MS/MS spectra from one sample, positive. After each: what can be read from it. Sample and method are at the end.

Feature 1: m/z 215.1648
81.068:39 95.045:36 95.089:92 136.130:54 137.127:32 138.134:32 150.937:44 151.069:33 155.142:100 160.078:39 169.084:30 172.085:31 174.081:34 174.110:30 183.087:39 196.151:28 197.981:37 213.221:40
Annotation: Best ion formula, uncertain: C12H23O3+. Some main peaks are unassigned, so the spectrum may be mixed. Retention time: 5.5 min.

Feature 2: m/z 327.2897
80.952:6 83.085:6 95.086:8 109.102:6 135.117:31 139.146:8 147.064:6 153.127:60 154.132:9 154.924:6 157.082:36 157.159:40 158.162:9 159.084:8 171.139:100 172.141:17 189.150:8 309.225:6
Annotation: Best ion formula, uncertain: C20H39O3+. Retention time: 5.2 min.
Peaks: m/z 83.085 C6H11+; m/z 95.086 C7H11+; m/z 109.102 C8H13+; m/z 135.117 C10H15+; m/z 153.127 C10H17O+; m/z 157.159 C10H21O+; m/z 171.139 C10H19O2+; m/z 189.150 C10H21O3+

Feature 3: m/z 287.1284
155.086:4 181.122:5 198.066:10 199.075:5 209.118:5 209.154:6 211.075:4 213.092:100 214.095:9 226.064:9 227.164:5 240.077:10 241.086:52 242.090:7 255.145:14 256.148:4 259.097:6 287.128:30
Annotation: C17H19O4+; most likely C17H18O4 as [M+H]+. No structure assigned. Retention time: 5.6 min.
Peaks: m/z 155.086 C12H11+; m/z 199.075 C13H11O2+ (loss of C4H8O2); m/z 211.075 C14H11O2+ (loss of C3H8O2); m/z 213.092 C14H13O2+ (loss of C3H6O2); m/z 241.086 C15H13O3+ (loss of C2H6O); m/z 259.097 C15H15O4+ (loss of C2H4); m/z 287.128 C17H19O4+ (precursor)

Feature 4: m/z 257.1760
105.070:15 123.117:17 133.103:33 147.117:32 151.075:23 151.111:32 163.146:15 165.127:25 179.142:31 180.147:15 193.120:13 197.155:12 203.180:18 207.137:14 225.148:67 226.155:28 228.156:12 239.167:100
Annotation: Best ion formula, uncertain: C14H25O4+. Retention time: 5.2 min.
Peaks: m/z 105.070 C8H9+; m/z 123.117 C9H15+; m/z 147.117 C11H15+; m/z 151.111 C10H15O+; m/z 165.127 C11H17O+ (loss of C3H8O3); m/z 179.142 C12H19O+ (loss of C2H6O3); m/z 197.155 C12H21O2+ (loss of C2H4O2); m/z 207.137 C13H19O2+ (loss of CH6O2); m/z 225.148 C13H21O3+ (loss of CH4O)

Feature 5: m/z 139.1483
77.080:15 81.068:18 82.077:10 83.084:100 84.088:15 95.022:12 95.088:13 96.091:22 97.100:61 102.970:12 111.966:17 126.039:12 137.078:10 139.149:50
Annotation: The ion is C10H19+. This scan alone may not settle the call. Some main peaks are unassigned, so the spectrum may be mixed. Retention time: 5.3 min.

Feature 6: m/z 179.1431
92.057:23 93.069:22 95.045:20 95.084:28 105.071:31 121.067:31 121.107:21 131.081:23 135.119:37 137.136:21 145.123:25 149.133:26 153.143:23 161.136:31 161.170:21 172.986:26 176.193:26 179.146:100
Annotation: Losses from the precursor: CH2O to 149.133. Low-mass fragments fit 149.133 C11H17+, 105.071 C8H9+. Retention time: 5.4 min.

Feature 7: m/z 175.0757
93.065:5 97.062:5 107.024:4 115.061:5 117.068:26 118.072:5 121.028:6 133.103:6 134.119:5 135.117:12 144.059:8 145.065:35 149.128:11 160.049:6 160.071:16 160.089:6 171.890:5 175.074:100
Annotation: Best ion formula, uncertain: C11H11O2+. Retention time: 5.6 min.

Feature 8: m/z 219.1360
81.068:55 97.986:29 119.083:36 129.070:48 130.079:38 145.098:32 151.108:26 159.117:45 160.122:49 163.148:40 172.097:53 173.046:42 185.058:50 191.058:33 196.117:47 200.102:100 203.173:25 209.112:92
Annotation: Low-mass fragments fit 163.148 C12H19+. Retention time: 5.3 min.

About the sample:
Study organism: Homo sapiens
Mass spectrometer: maXis
Material: personal beauty product
Method: UPLC-Q-TOF maXis positive mode
Dataset: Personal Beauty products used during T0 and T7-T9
